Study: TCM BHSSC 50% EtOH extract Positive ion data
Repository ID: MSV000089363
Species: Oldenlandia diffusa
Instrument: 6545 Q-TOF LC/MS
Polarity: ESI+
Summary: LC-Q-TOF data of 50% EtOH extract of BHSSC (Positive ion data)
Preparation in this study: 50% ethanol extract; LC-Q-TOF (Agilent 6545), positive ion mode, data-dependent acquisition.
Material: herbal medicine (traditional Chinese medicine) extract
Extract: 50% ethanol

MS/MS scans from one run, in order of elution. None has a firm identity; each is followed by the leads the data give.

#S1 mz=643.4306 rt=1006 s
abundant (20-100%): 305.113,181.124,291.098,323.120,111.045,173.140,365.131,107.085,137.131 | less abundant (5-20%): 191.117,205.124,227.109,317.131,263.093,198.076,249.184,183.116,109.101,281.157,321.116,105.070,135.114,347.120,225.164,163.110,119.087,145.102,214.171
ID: Low-mass fragments fit 145.102 C11H13+, 111.045 C6H7O2+, 109.101 C8H13+, 105.070 C8H9+. No confident formula. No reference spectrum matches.

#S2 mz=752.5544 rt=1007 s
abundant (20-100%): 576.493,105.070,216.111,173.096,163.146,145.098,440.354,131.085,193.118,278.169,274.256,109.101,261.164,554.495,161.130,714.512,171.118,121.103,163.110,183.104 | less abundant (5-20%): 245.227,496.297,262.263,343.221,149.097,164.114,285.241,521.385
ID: Low-mass fragments fit 131.085 C10H11+, 109.101 C8H13+, 105.070 C8H9+. No confident formula. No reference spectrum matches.

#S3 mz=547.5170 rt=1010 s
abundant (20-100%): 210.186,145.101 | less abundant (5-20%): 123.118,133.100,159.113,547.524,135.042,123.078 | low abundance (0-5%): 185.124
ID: Formula candidates: C35H67N2O2+, score 0.53. If C35H67N2O2+: fragment formulas: 210.186 C13H24NO+, 159.113 C7H15N2O2+, 145.101 C11H13+, 133.100 C10H13+, 123.118 C9H15+. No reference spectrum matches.

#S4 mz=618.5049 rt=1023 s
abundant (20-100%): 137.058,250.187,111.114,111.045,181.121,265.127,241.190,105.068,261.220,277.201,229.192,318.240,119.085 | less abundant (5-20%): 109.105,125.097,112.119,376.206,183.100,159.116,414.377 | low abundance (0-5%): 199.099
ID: Low-mass fragments fit 159.116 C12H15+, 125.097 C8H13O+, 119.085 C9H11+. No confident formula. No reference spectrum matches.

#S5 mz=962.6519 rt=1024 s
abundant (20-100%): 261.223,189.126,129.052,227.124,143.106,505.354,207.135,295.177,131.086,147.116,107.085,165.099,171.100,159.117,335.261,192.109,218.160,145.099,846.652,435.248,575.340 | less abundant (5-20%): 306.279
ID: Low-mass fragments fit 159.117 C12H15+, 131.086 C10H11+. No confident formula. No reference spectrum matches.

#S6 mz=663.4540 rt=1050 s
abundant (20-100%): 495.266 [C30H40O4P+],147.116 [C11H15+],283.201 [C13H32O4P+],111.079 [C7H11O+],139.036,109.101 [C8H13+],349.159 [C26H21O+] | less abundant (5-20%): 121.099 [C9H13+],405.258,439.201 [C26H32O4P+],188.075,177.085 | low abundance (0-5%): 554.373
ID: Ion formula probably C42H64O4P+. This spectrum alone may not be enough to confirm it. (p = 0.64).
Candidates for C42H63O4P [M+H]+, with the chance of each: 0.10 Tris(2,4-di-tert-butylphenyl)phosphate, CC(C)(C)c1ccc(OP(=O)(Oc2ccc(C(C)(C)C)cc2C(C)(C)C)Oc2ccc(C(C)(C)C)cc2C(C)(C)C)c(C(C)(C)C)c1; 0.03 tris[4-(2,4,4-trimethylpentan-2-yl)phenyl] phosphate, CC(C)(C)CC(C)(C)c1ccc(OP(=O)(Oc2ccc(C(C)(C)CC(C)(C)C)cc2)Oc2ccc(C(C)(C)CC(C)(C)C)cc2)cc1; 0.03 tris(4-octylphenyl) phosphate, CCCCCCCCc1ccc(OP(=O)(Oc2ccc(CCCCCCCC)cc2)Oc2ccc(CCCCCCCC)cc2)cc1; 0.84 other

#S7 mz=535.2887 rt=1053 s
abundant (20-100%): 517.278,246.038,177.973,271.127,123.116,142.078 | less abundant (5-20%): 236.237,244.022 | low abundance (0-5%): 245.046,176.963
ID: Neutral losses: H2O to 517.278. Low-mass fragments fit 123.116 C9H15+. Formula candidates: C28H40N4NaO5+, score 0.14. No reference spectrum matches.

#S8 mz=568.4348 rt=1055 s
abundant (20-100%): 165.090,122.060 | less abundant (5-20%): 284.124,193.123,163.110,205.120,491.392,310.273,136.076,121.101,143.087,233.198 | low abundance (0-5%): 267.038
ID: Low-mass fragments fit 136.076 C8H10NO+, 121.101 C9H13+. No confident formula. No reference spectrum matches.

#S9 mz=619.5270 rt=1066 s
abundant (20-100%): 107.085 [C8H11+],109.101 [C8H13+],126.100,135.114,261.220 [C18H29O+],335.256 [C21H35O3+],131.086 [C10H11+],177.163 [C13H21+],281.114,235.075,111.115,277.256,137.131 [C10H17+],287.072,341.305 [C21H41O3+],163.150,129.071,121.101 [C9H13+] | less abundant (5-20%): 261.184 [C17H25O2+],441.253,219.174 [C15H23O+],299.247
ID: Ion C39H71O5+, likely [M+H]+ of C39H70O5; structure open. (p = 0.74)

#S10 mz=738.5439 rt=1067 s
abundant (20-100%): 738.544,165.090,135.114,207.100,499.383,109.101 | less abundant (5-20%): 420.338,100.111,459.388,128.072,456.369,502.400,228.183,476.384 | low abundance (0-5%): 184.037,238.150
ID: Low-mass fragments fit 109.101 C8H13+, 100.111 C6H14N+. Formula candidates: C40H78NNaO7P+, score 0.14. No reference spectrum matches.

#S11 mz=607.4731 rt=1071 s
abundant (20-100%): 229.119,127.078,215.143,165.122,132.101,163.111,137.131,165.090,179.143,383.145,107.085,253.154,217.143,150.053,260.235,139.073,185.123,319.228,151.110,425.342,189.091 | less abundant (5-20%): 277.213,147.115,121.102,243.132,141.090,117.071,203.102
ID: Low-mass fragments fit 121.102 C9H13+, 107.085 C8H11+. No confident formula. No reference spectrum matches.

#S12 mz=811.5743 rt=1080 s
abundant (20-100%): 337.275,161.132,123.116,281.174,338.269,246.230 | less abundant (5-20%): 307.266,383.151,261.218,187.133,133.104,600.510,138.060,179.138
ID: Low-mass fragments fit 161.132 C12H17+, 123.116 C9H15+. No confident formula. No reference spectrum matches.

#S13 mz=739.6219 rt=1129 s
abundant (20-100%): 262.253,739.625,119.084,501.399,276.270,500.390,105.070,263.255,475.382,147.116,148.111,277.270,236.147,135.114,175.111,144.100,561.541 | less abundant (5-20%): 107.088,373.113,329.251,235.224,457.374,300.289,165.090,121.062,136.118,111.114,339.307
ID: Low-mass fragments fit 148.111 C10H14N+, 105.070 C8H9+. No confident formula. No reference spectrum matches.

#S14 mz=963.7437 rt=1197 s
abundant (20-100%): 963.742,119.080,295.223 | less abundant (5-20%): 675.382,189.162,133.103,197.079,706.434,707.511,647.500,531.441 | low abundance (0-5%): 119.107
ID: Ion formula probably C62H100NaO6+.

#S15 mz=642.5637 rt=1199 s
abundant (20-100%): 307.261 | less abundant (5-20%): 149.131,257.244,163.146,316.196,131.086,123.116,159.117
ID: Low-mass fragments fit 159.117 C12H15+, 131.086 C10H11+, 123.116 C9H15+. No confident formula. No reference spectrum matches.

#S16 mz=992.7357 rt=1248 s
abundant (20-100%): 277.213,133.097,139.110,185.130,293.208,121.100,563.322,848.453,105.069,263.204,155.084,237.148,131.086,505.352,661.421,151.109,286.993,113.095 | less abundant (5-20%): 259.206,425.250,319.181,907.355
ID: Low-mass fragments fit 131.086 C10H11+, 105.069 C8H9+. No confident formula. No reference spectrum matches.

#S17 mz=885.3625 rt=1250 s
abundant (20-100%): 119.084 [C9H11+],767.292 | less abundant (5-20%): 885.371 [precursor],807.308,417.098,649.206,707.611 | low abundance (0-5%): 135.115,849.647
ID: Ion formula probably C53H59O8P2+. (p = 0.69).
Candidates for C53H58O8P2 [M+H]+, with the chance of each: 0.30 CC(C)(c1ccccc1)c1ccc(OP2(=O)OCC3(CO2)COP(=O)(Oc2ccc(C(C)(C)c4ccccc4)cc2C(C)(C)c2ccccc2)OC3)c(C(C)(C)c2ccccc2)c1; 0.70 other

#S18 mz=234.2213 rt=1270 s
abundant (20-100%): 107.073,106.065 [C7H8N+],146.094,160.109,134.097 [C9H12N+],136.113 [C9H14N+],186.127 | less abundant (5-20%): 119.069,234.223 [precursor],149.119,162.127 [C11H16N+]
ID: Ion C16H28N+, likely [M+H]+ of C16H27N; structure open. (p = 0.84).
Candidates for C16H27N [M+H]+, with the chance of each: 0.16 4-decylaniline, CCCCCCCCCCc1ccc(N)cc1; 0.05 2,4-dibutyl-6-propan-2-ylpyridine, CCCCc1cc(CCCC)nc(C(C)C)c1; 0.04 3-decylaniline, CCCCCCCCCCc1cccc(N)c1; 0.75 other

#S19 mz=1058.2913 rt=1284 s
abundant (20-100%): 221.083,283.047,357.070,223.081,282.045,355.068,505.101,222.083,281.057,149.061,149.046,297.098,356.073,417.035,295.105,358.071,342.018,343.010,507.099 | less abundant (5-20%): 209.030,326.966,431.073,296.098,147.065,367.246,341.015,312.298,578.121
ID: Likely siloxane background ion. A better scan would help confirm this. (p = 0.93)
